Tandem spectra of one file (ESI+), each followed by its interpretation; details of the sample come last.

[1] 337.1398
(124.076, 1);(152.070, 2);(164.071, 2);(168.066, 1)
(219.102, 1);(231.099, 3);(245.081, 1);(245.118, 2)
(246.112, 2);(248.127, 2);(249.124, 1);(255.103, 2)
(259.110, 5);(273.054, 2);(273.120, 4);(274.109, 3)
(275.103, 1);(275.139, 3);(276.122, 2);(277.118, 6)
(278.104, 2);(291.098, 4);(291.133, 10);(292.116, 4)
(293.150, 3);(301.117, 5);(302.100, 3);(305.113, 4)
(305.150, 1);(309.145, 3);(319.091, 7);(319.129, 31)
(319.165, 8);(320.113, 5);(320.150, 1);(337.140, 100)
Ion formula probably C16H21N2O6+. Eluted at 170 s.

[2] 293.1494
(123.080, 1) = C8H11O+;(124.076, 1) = C7H10NO+;(136.076, 1) = C8H10NO+;(147.091, 3) = C9H11N2+
(159.080, 1) = C11H11O+;(195.113, 1);(201.091, 1) = C13H13O2+ (loss of C2H8N2O2);(204.102, 1) = C12H14NO2+ (loss of C3H7NO2)
(204.139, 1);(206.117, 13) = C12H16NO2+ (loss of C3H5NO2);(207.113, 1);(229.086, 1) = C14H13O3+ (loss of CH8N2O)
(230.117, 1) = C14H16NO2+ (loss of CH5NO2);(231.114, 1);(231.148, 1) = C14H19N2O+ (loss of CH2O3);(232.097, 1) = C13H14NO3+ (loss of C2H7NO)
(233.095, 1);(247.108, 2);(247.144, 5) = C14H19N2O2+ (loss of CH2O2);(248.055, 1)
(248.091, 2) = C13H14NO4+ (loss of C2H7N);(248.128, 1) = C14H18NO3+ (loss of CH3NO);(249.125, 1);(249.158, 2) = C14H21N2O2+ (loss of CO2)
(257.093, 1);(261.123, 2) = C14H17N2O3+ (loss of CH4O);(262.034, 1);(265.123, 2)
(265.154, 4) = C14H21N2O3+ (loss of CO);(275.067, 6);(275.104, 7);(275.138, 10) = C15H19N2O3+ (loss of H2O)
(276.085, 2);(276.121, 2) = C15H18NO4+ (loss of NH3);(280.045, 1);(293.150, 100) = C15H21N2O4+ (precursor)
C15H21N2O4+; most likely C15H20N2O4 as [M+H]+. No structure assigned. Eluted at 159 s.
Possible structures for C15H20N2O4 [M+H]+ (probability): Epiderstatin, CC1CC(C)C(O)=NC1=CC(=O)CC1CC(=O)N=C(O)C1 0.37 | Bripiodionen, CC(C)C1OC(=C2C(=O)C(CC(N)=O)N=C2O)C=CC1C 0.10 | something else 0.53

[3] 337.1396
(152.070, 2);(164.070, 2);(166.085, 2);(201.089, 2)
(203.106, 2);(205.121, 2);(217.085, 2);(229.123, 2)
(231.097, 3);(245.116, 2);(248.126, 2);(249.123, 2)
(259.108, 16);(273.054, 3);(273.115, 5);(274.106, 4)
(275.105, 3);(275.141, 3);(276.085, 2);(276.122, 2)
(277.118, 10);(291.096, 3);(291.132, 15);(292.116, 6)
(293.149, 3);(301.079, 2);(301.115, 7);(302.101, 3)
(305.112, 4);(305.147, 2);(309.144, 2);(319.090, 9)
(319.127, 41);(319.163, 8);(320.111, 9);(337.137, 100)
Ion formula probably C16H21N2O6+. Eluted at 172 s.

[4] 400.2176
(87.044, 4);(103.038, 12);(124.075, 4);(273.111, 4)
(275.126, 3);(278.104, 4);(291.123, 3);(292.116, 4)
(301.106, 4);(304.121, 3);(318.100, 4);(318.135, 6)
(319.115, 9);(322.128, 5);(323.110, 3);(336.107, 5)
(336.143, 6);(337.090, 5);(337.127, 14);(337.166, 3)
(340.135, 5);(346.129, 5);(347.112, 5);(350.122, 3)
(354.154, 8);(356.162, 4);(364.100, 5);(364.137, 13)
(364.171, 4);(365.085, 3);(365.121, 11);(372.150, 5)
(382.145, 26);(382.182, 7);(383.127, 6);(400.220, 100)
Fragments with one fitting formula: 124.075 C7H10NO+, 103.038 C4H7O3+, 87.044 C4H7O2+. No confident formula. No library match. Eluted at 185 s.

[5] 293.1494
(231.149, 1);(247.108, 2);(247.145, 1);(275.104, 4)
(275.138, 40) = C15H19N2O3+ (loss of H2O);(276.122, 2) = C15H18NO4+ (loss of NH3);(293.149, 100) = C15H21N2O4+ (precursor)
Tentatively Epiderstatin, CC1CC(C)C(O)=NC1=CC(=O)CC1CC(=O)N=C(O)C1 (C15H20N2O4, [M+H]+). Eluted at 172 s.
Possible structures for C15H20N2O4 [M+H]+ (probability): Epiderstatin, CC1CC(C)C(O)=NC1=CC(=O)CC1CC(=O)N=C(O)C1 0.57 | CC1(C)CC(=N)C(=C(O)CC2CC(=O)NC(=O)C2)C(=O)C1 0.03 | something else 0.40

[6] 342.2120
(87.044, 15) = C4H7O2+;(89.059, 52) = C4H9O2+;(103.038, 100) = C4H7O3+;(103.075, 6) = C5H11O2+
(107.070, 8) = C4H11O3+;(121.085, 3);(131.070, 37) = C6H11O3+;(133.085, 59) = C6H13O3+
(147.065, 19) = C6H11O4+;(163.096, 20) = C7H15O4+;(165.112, 10) = C7H17O4+;(175.096, 30) = C8H15O4+
(177.112, 36) = C8H17O4+;(191.091, 12);(193.107, 4) = C8H17O5+;(195.122, 7) = C8H19O5+
(207.122, 7) = C9H19O5+;(234.111, 4);(235.117, 6);(239.149, 4)
(251.148, 19) = C11H23O6+ (loss of C3H9NO2);(253.126, 4);(269.159, 20) = C11H25O7+ (loss of C3H7NO);(278.100, 7)
(279.144, 10);(282.096, 5);(296.112, 7);(297.116, 4)
(297.154, 54) = C12H25O8+ (loss of C2H7N);(298.157, 4);(306.097, 8);(306.133, 6)
(324.107, 19);(324.143, 11);(324.180, 6);(325.147, 6)
Tentatively CCOC(=O)COCCOCCOCCOCCOCCO or a related isomer (C14H28O8, [M+NH4]+). Eluted at 160 s.
Possible structures for C14H28O8 [M+NH4]+ (probability): CCOC(=O)COCCOCCOCCOCCOCCO 0.42 | something else 0.58

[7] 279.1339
(147.091, 97) = C9H11N2+;(233.130, 6);(234.112, 5) = C13H16NO3+ (loss of CH3NO);(261.091, 5)
(261.124, 13);(262.106, 6) = C14H16NO4+ (loss of NH3);(279.134, 100) = C14H19N2O4+ (precursor)
Ion formula probably C14H19N2O4+. This scan alone may not settle the call. Eluted at 166 s.

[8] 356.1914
(87.044, 6) = C4H7O2+;(103.038, 100) = C4H7O3+;(103.075, 19) = C5H11O2+;(119.070, 6) = C5H11O3+
(133.087, 4);(147.065, 19) = C6H11O4+;(163.096, 16) = C7H15O4+;(191.091, 15) = C8H15O5+
(203.107, 5);(207.122, 8) = C9H19O5+;(209.103, 5);(235.117, 14) = C10H19O6+
(248.129, 5);(250.108, 5);(264.123, 6);(265.127, 40) = C11H21O7+ (loss of C3H9NO2)
(274.105, 10);(278.104, 7);(278.139, 4);(292.118, 16)
(293.102, 7);(294.134, 5);(296.115, 11);(302.137, 4)
(310.092, 4);(310.129, 14);(311.132, 5);(320.077, 4)
(320.113, 23);(320.149, 9);(321.098, 5);(338.039, 4)
(338.121, 41);(338.160, 19);(338.197, 7);(339.105, 6)
C14H30NO9+; most likely C14H26O9 as [M+NH4]+. No structure assigned. Eluted at 161 s.
Possible structures for C14H26O9 [M+NH4]+ (probability): CCOC(=O)COCCOCCOCCOCCOCC(=O)O 0.38 | something else 0.62

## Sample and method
Source given for the study: environmental samples
MS platform: LTQ Orbitrap Elite
Material: seawater or river water
Method: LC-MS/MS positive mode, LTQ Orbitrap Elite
Site: Border Field
Setting: surf zone
Latitude and longitude as deposited: 32.54 N, 117.13 W
Extract: PPL solid-phase extraction
Data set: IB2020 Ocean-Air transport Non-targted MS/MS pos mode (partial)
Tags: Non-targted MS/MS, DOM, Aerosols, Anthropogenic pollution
